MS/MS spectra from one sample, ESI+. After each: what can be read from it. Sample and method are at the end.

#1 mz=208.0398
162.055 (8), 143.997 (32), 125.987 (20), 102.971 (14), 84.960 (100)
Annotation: Reads as calcium adduct ion (CaC7H10N3O2+). (p = 0.80). It comes off at 267 s.

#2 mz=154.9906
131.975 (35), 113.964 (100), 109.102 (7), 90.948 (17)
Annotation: Reads as iron adduct ion (FeC4H7N2O+). (p = 0.92). It comes off at 268 s.

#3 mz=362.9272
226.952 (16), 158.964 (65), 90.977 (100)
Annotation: Reads as salt cluster ion (C5H5O10Na6+). (p = 0.94). It comes off at 256 s.

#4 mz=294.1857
294.185 (28, precursor), 276.175 (100, C20H22N+), 231.117 (33, C18H15+), 216.094 (20, C17H12+•), 215.086 (5), 205.101 (9, C16H13+), 191.086 (11, C15H11+), 84.081 (11, C5H10N+)
Annotation: Likely E-10-Hydroxyamitriptyline, CN(C)CCC=C1c2ccccc2CC(O)c2ccccc21 (C20H23NO, [M+H]+). Class: Dibenzocycloheptenes. (p = 0.74). It comes off at 281 s.
Possible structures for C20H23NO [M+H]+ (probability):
- E-10-Hydroxyamitriptyline, CN(C)CCC=C1c2ccccc2CC(O)c2ccccc21 (74%)
- CN(C)CCCC1(O)C=c2ccccc2=Cc2ccccc21 (4%)
- CN(C)CCCC1(O)c2ccccc2C=Cc2ccccc21 (4%)
- not listed (18%)

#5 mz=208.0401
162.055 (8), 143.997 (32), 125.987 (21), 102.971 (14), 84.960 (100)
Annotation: Reads as calcium adduct ion (CaC7H10N3O2+). (p = 0.80). It comes off at 273 s.

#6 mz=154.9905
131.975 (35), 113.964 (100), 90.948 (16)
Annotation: Likely inorganic or metal-containing ion. (p = 0.80). It comes off at 278 s.

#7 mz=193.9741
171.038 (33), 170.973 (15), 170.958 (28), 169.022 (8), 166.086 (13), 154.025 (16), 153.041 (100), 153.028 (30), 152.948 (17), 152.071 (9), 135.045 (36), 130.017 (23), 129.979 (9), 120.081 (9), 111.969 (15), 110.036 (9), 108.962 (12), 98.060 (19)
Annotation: No confident match or formula. It comes off at 279 s.

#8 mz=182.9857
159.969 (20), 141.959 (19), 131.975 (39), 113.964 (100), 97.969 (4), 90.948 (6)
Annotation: Likely inorganic or metal-containing ion. (p = 0.80). It comes off at 256 s.

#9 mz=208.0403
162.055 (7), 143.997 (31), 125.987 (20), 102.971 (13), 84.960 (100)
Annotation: Reads as calcium adduct ion (CaC7H10N3O2+). (p = 0.80). It comes off at 262 s.

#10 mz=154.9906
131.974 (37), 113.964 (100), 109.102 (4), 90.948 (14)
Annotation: Reads as iron adduct ion (FeC4H7N2O+). (p = 0.92). It comes off at 283 s.

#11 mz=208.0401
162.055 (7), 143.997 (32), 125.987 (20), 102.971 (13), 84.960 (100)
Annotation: Reads as calcium adduct ion (CaC7H10N3O2+). (p = 0.80). It comes off at 278 s.

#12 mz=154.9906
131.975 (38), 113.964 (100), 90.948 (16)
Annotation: Likely inorganic or metal-containing ion. (p = 0.80). It comes off at 263 s.

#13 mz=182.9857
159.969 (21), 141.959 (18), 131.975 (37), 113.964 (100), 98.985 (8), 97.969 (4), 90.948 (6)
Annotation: Likely inorganic or metal-containing ion. (p = 0.80). It comes off at 266 s.

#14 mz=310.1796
310.180 (44, precursor), 292.169 (62), 274.159 (7, C20H20N+), 264.177 (6), 247.112 (8, C18H15O+), 231.117 (100, C18H15+), 229.102 (30, C18H13+), 219.117 (19, C17H15+), 217.102 (12, C17H13+), 216.094 (39, C17H12+•), 215.086 (8, C17H11+), 205.102 (8, C16H13+), 193.103 (5, C15H13+), 191.086 (16, C15H11+), 179.086 (6, C14H11+), 178.077 (7), 115.055 (5, C9H7+), 91.055 (7, C7H7+)
Annotation: Ion formula probably C20H24NO2+. (p = 0.78). It comes off at 287 s.

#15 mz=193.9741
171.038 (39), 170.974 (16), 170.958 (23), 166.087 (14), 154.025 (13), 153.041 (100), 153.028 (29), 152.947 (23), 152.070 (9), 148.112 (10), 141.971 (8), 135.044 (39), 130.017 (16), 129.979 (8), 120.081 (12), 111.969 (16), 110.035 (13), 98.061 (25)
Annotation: No confident match or formula. It comes off at 274 s.

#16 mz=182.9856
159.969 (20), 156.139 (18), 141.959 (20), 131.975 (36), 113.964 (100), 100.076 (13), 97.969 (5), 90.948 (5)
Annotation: Likely inorganic or metal-containing ion. (p = 0.80). It comes off at 272 s.

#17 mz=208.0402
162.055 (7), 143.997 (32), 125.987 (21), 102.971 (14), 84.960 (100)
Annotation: Reads as calcium adduct ion (CaC7H10N3O2+). (p = 0.80). It comes off at 283 s.

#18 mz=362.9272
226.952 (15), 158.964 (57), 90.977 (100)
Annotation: Reads as salt cluster ion (C5H5O10Na6+). (p = 0.94). It comes off at 276 s.

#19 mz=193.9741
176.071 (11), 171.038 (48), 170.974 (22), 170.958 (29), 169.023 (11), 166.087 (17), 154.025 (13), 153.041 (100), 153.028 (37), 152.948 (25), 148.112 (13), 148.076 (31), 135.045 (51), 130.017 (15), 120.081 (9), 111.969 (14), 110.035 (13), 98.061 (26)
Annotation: No annotation. It comes off at 259 s.

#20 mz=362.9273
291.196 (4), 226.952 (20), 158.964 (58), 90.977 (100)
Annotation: Reads as salt cluster ion (C5H5O10Na6+). (p = 0.94). It comes off at 269 s.

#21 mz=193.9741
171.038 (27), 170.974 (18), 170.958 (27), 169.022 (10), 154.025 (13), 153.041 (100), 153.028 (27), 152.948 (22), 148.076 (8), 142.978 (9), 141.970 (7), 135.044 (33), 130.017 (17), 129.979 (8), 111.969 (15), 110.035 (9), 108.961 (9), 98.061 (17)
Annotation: No annotation. It comes off at 285 s.

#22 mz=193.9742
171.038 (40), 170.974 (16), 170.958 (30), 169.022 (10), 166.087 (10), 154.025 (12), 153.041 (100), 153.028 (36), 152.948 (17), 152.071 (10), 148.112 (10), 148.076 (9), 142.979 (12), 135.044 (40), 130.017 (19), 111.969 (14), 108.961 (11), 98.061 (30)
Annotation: Not annotated. It comes off at 264 s.

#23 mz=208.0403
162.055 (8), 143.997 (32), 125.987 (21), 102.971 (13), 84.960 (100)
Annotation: Reads as calcium adduct ion (CaC7H10N3O2+). (p = 0.80). It comes off at 257 s.

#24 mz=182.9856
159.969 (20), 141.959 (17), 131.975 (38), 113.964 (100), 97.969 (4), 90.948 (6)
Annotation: Likely inorganic or metal-containing ion. (p = 0.80). It comes off at 285 s.

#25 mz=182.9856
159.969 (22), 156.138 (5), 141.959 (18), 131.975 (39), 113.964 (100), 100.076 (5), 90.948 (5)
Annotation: Likely inorganic or metal-containing ion. (p = 0.80). It comes off at 280 s.

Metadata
Organism: Mus musculus
Mass spectrometer: Q Exactive
Preparation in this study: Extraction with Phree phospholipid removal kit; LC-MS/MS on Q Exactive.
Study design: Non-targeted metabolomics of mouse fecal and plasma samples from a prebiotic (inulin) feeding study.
Treatment: inulin prebiotic
Material: plasma
Extract: Phree phospholipid removal kit
Data set: Plasma and Fecal Samples
Tags: metabolomics, plasma
MassIVE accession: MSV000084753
